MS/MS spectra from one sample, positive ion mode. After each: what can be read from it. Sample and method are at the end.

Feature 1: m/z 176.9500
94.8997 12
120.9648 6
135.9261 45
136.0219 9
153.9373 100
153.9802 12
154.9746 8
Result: Reads as inorganic or metal-containing ion. (p = 0.80). tR 544 s.

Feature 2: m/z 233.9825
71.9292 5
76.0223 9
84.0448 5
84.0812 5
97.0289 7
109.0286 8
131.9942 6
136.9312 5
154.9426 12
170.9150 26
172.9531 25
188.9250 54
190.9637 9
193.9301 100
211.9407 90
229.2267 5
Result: Reads as inorganic or metal-containing ion. (p = 0.65). tR 20 s.

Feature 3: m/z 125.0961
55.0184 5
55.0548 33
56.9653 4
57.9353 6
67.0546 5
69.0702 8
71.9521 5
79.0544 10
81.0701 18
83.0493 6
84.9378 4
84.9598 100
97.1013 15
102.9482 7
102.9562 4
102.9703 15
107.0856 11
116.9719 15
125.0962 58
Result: The ion is C8H13O+. tR 247 s.

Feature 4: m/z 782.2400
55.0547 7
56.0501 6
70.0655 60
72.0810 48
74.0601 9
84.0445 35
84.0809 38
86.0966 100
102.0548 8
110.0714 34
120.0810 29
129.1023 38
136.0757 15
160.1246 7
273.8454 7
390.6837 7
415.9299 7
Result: Low-mass fragments fit 136.0757 C8H10NO+, 129.1023 C6H13N2O+, 120.0810 C8H10N+, 110.0714 C5H8N3+, 102.0548 C4H8NO2+, 86.0966 C5H12N+, 84.0809 C5H10N+, 84.0445 C4H6NO+, 74.0601 C3H8NO+, 72.0810 C4H10N+, 70.0655 C4H8N+, 56.0501 C3H6N+, 55.0547 C4H7+. No confident formula. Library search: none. tR 268 s.

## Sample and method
Source: Mus musculus
Instrument: Q Exactive
Study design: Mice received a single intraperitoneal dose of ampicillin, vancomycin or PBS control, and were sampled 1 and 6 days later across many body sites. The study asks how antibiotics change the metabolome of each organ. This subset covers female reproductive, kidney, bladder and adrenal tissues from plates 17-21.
Sex: female
Extract: methanol-water (1:1)
Method: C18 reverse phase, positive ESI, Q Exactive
Material: ovary
Title: ABX 3D Mouse Plates 17-21
